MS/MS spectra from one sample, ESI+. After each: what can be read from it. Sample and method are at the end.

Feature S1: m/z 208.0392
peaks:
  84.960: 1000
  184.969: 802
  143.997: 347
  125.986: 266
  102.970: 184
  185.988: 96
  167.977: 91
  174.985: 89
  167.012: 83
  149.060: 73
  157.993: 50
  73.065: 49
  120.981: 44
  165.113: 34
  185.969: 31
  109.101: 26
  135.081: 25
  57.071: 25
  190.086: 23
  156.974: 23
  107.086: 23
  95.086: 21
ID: Likely calcium adduct ion: CaC7H10N3O2+. Eluted at 4.4 min.

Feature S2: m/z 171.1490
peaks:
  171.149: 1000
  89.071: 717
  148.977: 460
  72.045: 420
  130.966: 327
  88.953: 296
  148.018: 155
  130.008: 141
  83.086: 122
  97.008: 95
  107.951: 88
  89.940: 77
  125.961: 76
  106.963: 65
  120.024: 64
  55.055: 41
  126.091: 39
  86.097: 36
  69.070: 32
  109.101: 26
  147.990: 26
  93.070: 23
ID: [M+H]+ of C9H18N2O; best candidate, uncertain: 3-Cyclohexyl-1,1-dimethylurea, CN(C)C(=O)NC1CCCCC1. Eluted at 4.4 min.

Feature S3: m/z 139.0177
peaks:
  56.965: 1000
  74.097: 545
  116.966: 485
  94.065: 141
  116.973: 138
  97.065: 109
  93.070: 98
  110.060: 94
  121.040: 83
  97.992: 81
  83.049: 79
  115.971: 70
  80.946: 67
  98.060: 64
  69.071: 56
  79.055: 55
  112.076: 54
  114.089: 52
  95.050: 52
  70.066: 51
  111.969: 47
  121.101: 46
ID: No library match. No formula scored well. Eluted at 4.5 min.

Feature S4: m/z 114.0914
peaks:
  114.091: 1000  # C6H12NO+ precursor
  72.938: 101
  69.070: 96  # C5H9+
  79.055: 87  # C6H7+
  70.029: 70  # C3H4NO+
  96.081: 61  # C6H10N+
  90.948: 61
  68.050: 49  # C4H6N+
  69.034: 44  # C4H5O+
  96.008: 41
  97.065: 27  # C6H9O+
  87.044: 24
  86.060: 20  # C4H8NO+
  70.066: 18  # C4H8N+
  59.050: 16  # C3H7O+
  72.081: 14  # C4H10N+
  72.045: 13  # C3H6NO+
  67.055: 13  # C5H7+
  86.097: 9  # C5H12N+
  96.045: 9
  108.958: 8
  97.029: 8
ID: C6H12NO+; most likely C6H11NO as [M+H]+. No structure assigned. Eluted at 4.5 min.
Chance of each structure: Caprolactam, OC1=NCCCCC1 as [M+H]+, p=33% | Aminocaproic acid, NCCCCCC(=O)O as [M+H-H2O]+, p=4% | not listed, p=63%

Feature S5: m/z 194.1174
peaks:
  194.117: 1000  # C11H16NO2+ precursor
  135.044: 401  # C8H7O2+
  58.066: 141  # C3H8N+
  170.973: 48
  141.970: 37
  89.060: 32
  109.959: 18
  136.047: 18
  177.055: 17
  148.112: 16
  138.066: 15
  149.060: 11
  125.964: 10
  107.049: 10
  133.086: 9
  59.050: 8
  176.070: 8
  155.974: 8
  142.978: 8
  120.081: 7
  105.070: 7
  135.117: 7
ID: Tentatively (4-carboxyphenyl)methyl-trimethylazanium, C[N+](C)(C)Cc1ccc(C(=O)O)cc1 or a related isomer (C11H16NO2, [M]+). Eluted at 4.3 min.
Chance of each structure for C11H16NO2 [M]+: (4-carboxyphenyl)methyl-trimethylazanium, C[N+](C)(C)Cc1ccc(C(=O)O)cc1, p=33% | (3-carboxyphenyl)methyl-trimethylazanium, C[N+](C)(C)Cc1cccc(C(=O)O)c1, p=6% | not listed, p=61%

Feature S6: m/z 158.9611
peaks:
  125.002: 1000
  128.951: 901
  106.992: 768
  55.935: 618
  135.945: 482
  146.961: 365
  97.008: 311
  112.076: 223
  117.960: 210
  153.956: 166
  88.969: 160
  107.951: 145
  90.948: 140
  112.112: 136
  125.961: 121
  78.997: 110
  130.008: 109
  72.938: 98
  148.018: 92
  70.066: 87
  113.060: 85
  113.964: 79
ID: Likely iron adduct ion: FeC3H5NO3+. Eluted at 4.3 min.

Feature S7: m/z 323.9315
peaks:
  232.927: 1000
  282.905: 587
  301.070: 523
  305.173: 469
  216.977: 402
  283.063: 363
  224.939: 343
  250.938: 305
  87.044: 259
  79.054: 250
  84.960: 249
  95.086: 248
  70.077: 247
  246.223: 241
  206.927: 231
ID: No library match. No formula scored well. Fragments with one fitting formula: 95.086 C7H11+, 87.044 C4H7O2+, 79.054 C6H7+. Eluted at 4.2 min.

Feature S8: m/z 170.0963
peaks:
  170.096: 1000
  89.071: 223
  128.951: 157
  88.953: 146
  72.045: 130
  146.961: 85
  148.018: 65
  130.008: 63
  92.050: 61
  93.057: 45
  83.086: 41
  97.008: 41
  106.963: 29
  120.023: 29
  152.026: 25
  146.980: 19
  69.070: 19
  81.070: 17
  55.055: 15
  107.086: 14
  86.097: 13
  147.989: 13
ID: Best ion formula, uncertain: C12H12N+. May be an in-source fragment. Eluted at 4.6 min.

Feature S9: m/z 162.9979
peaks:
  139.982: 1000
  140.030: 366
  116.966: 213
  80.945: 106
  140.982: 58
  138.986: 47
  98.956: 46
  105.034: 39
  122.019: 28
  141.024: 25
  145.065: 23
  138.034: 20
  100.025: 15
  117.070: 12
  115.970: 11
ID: Reads as inorganic or metal-containing ion. Eluted at 4.4 min.

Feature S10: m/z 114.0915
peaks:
  114.091: 1000  # C6H12NO+ precursor
  72.938: 107
  69.070: 106  # C5H9+
  79.055: 84  # C6H7+
  90.948: 68
  96.081: 65  # C6H10N+
  70.029: 60  # C3H4NO+
  69.034: 46  # C4H5O+
  68.050: 42  # C4H6N+
  96.008: 35
  87.044: 27
  97.065: 25  # C6H9O+
  59.050: 18  # C3H7O+
  72.081: 18  # C4H10N+
  86.060: 16  # C4H8NO+
  70.066: 15  # C4H8N+
  67.055: 11  # C5H7+
  72.045: 11  # C3H6NO+
  108.959: 9
  55.055: 8  # C4H7+
  86.097: 8  # C5H12N+
  96.045: 7
ID: The ion is C6H12NO+. Eluted at 4.3 min.

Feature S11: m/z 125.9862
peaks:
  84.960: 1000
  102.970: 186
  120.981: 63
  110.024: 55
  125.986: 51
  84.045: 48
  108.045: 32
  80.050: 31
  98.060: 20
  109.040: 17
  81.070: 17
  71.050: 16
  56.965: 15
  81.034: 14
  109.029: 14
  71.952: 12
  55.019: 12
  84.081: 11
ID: Likely calcium adduct ion: CaC3H4NO2+. Eluted at 4.5 min.

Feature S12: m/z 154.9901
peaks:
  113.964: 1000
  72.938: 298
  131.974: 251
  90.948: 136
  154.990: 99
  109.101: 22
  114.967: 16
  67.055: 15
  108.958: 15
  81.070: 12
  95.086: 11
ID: Reads as inorganic or metal-containing ion. Eluted at 4.3 min.

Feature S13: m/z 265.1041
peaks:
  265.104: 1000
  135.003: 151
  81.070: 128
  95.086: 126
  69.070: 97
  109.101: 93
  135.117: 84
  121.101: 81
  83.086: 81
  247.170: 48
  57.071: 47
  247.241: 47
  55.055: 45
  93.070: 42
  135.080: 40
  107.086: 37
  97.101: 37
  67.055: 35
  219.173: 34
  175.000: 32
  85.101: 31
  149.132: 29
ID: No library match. No formula scored well. Fragments with one fitting formula: 135.117 C10H15+, 121.101 C9H13+, 109.101 C8H13+, 107.086 C8H11+, 97.101 C7H13+, 95.086 C7H11+, 93.070 C7H9+, 85.101 C6H13+, 83.086 C6H11+, 81.070 C6H9+, 69.070 C5H9+, 67.055 C5H7+, 57.071 C4H9+, 55.055 C4H7+. Eluted at 4.4 min.

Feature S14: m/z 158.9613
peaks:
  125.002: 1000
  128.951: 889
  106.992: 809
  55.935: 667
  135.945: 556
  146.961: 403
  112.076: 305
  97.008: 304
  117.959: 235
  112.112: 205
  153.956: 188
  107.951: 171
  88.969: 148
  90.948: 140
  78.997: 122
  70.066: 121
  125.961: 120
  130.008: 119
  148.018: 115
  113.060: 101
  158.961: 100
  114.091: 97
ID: Likely iron adduct ion: FeC3H5NO3+. Eluted at 4.5 min.

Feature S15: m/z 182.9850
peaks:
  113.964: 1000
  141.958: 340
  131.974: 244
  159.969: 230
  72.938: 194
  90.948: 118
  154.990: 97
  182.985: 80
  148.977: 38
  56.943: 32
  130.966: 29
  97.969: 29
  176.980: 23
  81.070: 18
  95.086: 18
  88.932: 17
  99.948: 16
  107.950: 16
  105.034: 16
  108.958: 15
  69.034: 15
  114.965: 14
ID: Reads as inorganic or metal-containing ion. Eluted at 4.4 min.

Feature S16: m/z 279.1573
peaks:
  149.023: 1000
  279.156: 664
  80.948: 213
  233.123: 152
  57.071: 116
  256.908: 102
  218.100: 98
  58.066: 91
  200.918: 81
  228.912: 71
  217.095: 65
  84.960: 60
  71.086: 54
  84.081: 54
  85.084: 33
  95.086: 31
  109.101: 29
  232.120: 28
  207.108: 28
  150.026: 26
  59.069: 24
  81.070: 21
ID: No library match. Ranked ion formulas (unconfirmed): C10H24N4O3P+ (score 0.11, explains 42%). Fragments with one fitting formula: 84.081 C5H10N+, 71.086 C5H11+, 58.066 C3H8N+, 57.071 C4H9+. Eluted at 4.4 min.

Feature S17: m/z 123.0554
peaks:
  123.055: 1000  # C6H7N2O+ precursor
  95.049: 166
  80.050: 146  # C5H6N+
  96.045: 122  # C5H6NO+
  83.061: 31
  105.070: 26
  100.025: 22
  81.070: 22
  112.039: 21
  67.055: 18  # C5H7+
  106.029: 12  # C6H4NO+
  107.061: 12
  95.086: 12
  53.039: 11  # C4H5+
  79.055: 10
  81.045: 10  # C4H5N2+
  78.034: 7  # C5H4N+
  68.050: 7  # C4H6N+
  106.073: 6
  82.014: 6
  96.081: 5
  81.053: 5
ID: The ion is C6H7N2O+. Eluted at 4.3 min.

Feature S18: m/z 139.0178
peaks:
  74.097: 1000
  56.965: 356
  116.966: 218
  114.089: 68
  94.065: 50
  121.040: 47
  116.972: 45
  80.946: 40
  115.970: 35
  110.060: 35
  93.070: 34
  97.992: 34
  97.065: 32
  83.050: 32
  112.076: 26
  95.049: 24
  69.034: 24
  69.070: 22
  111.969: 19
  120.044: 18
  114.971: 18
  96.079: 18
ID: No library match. No formula scored well. Eluted at 4.3 min.

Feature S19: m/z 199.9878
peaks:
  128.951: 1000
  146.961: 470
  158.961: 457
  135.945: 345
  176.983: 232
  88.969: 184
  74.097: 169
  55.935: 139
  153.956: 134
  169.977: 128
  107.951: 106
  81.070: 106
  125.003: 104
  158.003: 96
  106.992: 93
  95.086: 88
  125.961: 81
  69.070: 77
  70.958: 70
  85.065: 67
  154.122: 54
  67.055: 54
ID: Reads as inorganic or metal-containing ion. Eluted at 4.3 min.

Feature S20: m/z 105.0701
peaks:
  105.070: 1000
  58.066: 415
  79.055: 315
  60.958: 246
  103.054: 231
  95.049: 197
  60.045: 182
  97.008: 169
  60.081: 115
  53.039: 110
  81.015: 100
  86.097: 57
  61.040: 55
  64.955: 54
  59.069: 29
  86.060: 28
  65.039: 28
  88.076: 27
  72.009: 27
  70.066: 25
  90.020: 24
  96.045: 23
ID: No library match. No formula scored well. Fragments with one fitting formula: 103.054 C8H7+, 79.055 C6H7+, 65.039 C5H5+, 53.039 C4H5+. Eluted at 4.6 min.

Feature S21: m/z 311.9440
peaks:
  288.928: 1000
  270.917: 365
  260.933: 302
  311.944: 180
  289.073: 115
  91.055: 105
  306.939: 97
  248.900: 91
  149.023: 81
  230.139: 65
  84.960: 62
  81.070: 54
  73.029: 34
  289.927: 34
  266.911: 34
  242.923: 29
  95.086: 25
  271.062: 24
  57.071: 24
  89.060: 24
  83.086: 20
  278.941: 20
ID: Reads as inorganic or metal-containing ion. Eluted at 4.4 min.

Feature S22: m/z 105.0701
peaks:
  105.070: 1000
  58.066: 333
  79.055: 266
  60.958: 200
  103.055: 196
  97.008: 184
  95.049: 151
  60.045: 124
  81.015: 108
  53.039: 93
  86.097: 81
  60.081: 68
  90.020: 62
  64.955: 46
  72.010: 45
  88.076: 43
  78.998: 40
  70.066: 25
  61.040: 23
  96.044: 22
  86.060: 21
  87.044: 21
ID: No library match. No formula scored well. Fragments with one fitting formula: 103.055 C8H7+, 79.055 C6H7+, 53.039 C4H5+. Eluted at 4.3 min.

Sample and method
Instrument: Q Exactive
Study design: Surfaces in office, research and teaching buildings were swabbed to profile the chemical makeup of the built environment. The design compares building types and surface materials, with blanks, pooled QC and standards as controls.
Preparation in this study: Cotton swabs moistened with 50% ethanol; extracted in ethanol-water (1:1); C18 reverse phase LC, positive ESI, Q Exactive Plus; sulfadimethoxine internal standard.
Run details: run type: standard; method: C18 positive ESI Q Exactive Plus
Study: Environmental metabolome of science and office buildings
